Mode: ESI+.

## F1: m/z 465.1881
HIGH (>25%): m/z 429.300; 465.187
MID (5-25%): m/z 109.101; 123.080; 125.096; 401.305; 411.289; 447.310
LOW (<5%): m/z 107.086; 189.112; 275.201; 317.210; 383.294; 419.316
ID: Fragments with one fitting formula: 125.096 C8H13O+, 123.080 C8H11O+, 109.101 C8H13+, 107.086 C8H11+. RT 312 s.

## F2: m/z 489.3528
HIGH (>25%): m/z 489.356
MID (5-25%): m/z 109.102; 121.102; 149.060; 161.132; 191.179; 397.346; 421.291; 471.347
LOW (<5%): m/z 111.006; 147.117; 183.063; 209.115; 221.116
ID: Fragments with one fitting formula: 161.132 C12H17+, 147.117 C11H15+, 109.102 C8H13+. RT 422 s.

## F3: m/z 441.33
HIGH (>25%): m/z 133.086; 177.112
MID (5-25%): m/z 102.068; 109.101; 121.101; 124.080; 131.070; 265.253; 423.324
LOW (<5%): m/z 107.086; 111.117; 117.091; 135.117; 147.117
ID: Fragments with one fitting formula: 133.086 C6H13O3+, 131.070 C6H11O3+, 109.101 C8H13+. Possible markers: 133.086 (polyethylene glycol unit). RT 335 s.

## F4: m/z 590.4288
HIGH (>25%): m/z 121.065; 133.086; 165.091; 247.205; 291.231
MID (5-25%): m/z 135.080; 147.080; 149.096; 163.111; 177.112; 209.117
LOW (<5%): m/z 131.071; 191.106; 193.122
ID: Fragments with one fitting formula: 149.096 C10H13O+, 135.080 C9H11O+, 133.086 C6H13O3+, 121.065 C8H9O+. Possible markers: 133.086 (polyethylene glycol unit). RT 349 s.

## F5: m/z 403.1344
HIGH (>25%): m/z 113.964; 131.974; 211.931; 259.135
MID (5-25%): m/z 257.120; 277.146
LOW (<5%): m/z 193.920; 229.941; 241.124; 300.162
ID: Likely iron adduct ion: FeC16H31N2O4S+. Estimated probability 0.83. RT 301 s.

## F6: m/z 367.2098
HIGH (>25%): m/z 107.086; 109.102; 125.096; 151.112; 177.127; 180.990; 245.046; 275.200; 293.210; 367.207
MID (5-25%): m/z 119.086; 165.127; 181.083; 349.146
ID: Fragments with one fitting formula: 165.127 C11H17O+, 151.112 C10H15O+, 125.096 C8H13O+, 119.086 C9H11+, 109.102 C8H13+, 107.086 C8H11+. RT 284 s.

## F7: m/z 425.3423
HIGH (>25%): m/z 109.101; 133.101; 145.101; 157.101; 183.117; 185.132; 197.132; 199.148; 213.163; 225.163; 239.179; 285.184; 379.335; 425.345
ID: Fragments with one fitting formula: 157.101 C12H13+, 145.101 C11H13+, 133.101 C10H13+, 109.101 C8H13+. RT 391 s.

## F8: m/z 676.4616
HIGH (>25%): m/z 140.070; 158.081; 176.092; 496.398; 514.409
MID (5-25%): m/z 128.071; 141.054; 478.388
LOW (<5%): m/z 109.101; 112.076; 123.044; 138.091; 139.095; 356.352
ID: Fragments with one fitting formula: 158.081 C7H12NO3+, 141.054 C7H9O3+, 140.070 C7H10NO2+, 128.071 C6H10NO2+. RT 400 s.

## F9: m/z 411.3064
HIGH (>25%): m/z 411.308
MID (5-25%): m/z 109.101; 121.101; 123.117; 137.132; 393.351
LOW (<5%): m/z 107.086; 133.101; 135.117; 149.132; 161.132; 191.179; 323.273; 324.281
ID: Fragments with one fitting formula: 161.132 C12H17+, 149.132 C11H17+, 137.132 C10H17+, 135.117 C10H15+, 133.101 C10H13+, 123.117 C9H15+, 109.101 C8H13+, 107.086 C8H11+. RT 418 s.

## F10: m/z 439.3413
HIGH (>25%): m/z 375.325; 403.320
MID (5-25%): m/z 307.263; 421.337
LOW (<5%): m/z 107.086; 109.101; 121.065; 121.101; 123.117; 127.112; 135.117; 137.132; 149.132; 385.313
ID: Unknown. RT 390 s.

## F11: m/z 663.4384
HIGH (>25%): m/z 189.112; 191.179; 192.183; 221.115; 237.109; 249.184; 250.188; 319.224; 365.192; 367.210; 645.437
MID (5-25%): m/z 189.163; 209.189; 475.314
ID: Not annotated. RT 423 s.

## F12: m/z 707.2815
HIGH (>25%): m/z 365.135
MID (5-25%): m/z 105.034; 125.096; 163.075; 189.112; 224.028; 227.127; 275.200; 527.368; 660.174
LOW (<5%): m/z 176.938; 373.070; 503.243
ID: Fragments with one fitting formula: 125.096 C8H13O+. RT 324 s.

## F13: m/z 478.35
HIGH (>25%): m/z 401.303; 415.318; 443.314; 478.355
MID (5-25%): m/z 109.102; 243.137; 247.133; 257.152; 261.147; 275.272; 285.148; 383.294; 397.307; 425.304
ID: Fragments with one fitting formula: 109.102 C8H13+. RT 419 s.

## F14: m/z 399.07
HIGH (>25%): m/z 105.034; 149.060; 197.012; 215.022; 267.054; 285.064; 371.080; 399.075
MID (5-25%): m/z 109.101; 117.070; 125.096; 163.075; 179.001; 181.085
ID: Fragments with one fitting formula: 125.096 C8H13O+, 117.070 C9H9+, 109.101 C8H13+. RT 291 s.

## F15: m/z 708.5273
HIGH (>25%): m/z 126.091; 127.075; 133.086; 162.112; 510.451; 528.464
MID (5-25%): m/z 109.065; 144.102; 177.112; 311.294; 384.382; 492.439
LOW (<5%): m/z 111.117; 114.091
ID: Fragments with one fitting formula: 162.112 C7H16NO3+, 144.102 C7H14NO2+, 133.086 C6H13O3+, 127.075 C7H11O2+, 126.091 C7H12NO+, 109.065 C7H9O+. Possible markers: 133.086 (polyethylene glycol unit). RT 409 s.

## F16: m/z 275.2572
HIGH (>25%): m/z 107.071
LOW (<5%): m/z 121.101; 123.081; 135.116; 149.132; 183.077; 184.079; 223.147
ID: Fragments with one fitting formula: 107.071 C4H11O3+. RT 361 s.

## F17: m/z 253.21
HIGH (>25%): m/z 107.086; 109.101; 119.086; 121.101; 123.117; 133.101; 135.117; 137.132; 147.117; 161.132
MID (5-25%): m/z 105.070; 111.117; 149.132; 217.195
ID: Unassigned. RT 321 s.

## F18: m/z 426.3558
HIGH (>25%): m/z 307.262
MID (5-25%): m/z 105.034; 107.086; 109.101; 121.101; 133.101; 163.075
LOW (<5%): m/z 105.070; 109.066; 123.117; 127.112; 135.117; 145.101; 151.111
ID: Fragments with one fitting formula: 133.101 C10H13+, 109.101 C8H13+, 107.086 C8H11+. RT 312 s.

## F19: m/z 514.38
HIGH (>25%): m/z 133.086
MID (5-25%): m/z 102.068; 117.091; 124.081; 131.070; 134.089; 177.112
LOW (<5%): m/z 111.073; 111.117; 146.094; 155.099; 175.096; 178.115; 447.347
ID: Fragments with one fitting formula: 133.086 C6H13O3+, 131.070 C6H11O3+, 117.091 C6H13O2+. Possible markers: 133.086 (polyethylene glycol unit). RT 358 s.

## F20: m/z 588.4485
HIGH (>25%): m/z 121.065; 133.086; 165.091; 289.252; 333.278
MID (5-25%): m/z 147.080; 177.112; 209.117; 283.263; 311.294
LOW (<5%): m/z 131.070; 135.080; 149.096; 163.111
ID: Fragments with one fitting formula: 133.086 C6H13O3+, 121.065 C8H9O+. Possible markers: 133.086 (polyethylene glycol unit). RT 392 s.

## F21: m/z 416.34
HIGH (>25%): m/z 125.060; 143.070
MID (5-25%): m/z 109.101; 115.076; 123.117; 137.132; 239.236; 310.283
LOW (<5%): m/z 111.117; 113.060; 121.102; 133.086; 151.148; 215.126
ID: Fragments with one fitting formula: 143.070 C7H11O3+, 137.132 C10H17+, 125.060 C7H9O2+, 123.117 C9H15+, 115.076 C6H11O2+, 109.101 C8H13+. RT 423 s.

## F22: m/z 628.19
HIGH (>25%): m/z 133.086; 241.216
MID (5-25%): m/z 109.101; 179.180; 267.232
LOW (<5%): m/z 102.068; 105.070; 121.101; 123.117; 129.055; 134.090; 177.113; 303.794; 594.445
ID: Fragments with one fitting formula: 133.086 C6H13O3+, 109.101 C8H13+. Possible markers: 133.086 (polyethylene glycol unit). RT 334 s.

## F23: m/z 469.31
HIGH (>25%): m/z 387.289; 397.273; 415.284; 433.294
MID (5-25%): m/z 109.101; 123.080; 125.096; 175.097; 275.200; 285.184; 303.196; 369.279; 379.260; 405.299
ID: Fragments with one fitting formula: 125.096 C8H13O+, 123.080 C8H11O+, 109.101 C8H13+. RT 302 s.

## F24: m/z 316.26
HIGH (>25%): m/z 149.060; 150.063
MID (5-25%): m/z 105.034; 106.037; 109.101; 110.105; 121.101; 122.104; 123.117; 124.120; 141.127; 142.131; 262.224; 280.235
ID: Fragments with one fitting formula: 141.127 C9H17O+, 123.117 C9H15+, 109.101 C8H13+. RT 308 s.

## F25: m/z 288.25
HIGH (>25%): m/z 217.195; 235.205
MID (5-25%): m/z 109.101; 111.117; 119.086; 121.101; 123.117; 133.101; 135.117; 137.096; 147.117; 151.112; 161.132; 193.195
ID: No confident match or formula. RT 314 s.

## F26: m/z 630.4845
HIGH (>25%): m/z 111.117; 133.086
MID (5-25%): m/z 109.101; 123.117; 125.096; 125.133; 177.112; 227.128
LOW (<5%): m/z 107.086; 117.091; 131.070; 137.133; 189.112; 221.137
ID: Fragments with one fitting formula: 133.086 C6H13O3+, 125.133 C9H17+, 125.096 C8H13O+, 123.117 C9H15+, 111.117 C8H15+, 109.101 C8H13+. Possible markers: 133.086 (polyethylene glycol unit). RT 275 s.

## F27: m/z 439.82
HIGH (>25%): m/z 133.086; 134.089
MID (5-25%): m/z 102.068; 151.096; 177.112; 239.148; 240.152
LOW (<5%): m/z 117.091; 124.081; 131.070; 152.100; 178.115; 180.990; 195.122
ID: Fragments with one fitting formula: 151.096 C6H15O4+, 133.086 C6H13O3+. Possible markers: 133.086 (polyethylene glycol unit). RT 364 s.

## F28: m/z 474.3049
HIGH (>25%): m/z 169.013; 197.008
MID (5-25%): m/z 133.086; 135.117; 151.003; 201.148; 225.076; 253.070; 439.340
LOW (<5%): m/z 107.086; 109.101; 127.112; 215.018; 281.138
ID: Fragments with one fitting formula: 135.117 C10H15+, 133.086 C6H13O3+. Possible markers: 133.086 (polyethylene glycol unit). RT 409 s.

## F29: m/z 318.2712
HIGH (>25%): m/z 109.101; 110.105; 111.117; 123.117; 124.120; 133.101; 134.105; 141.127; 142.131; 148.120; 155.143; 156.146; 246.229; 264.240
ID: Fragments with one fitting formula: 111.117 C8H15+, 109.101 C8H13+. RT 304 s.

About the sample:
The study covers: Homo sapiens, Felis catus
Acquired on: qExactive
Preparation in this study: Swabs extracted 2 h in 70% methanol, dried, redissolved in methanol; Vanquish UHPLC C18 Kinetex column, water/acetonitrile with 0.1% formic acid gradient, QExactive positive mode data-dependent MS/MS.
Extract: 70% methanol swab extract
Method: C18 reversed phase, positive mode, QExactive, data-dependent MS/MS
Dataset: Fermentation Festival Samples GNPS
Keywords: Fermentation
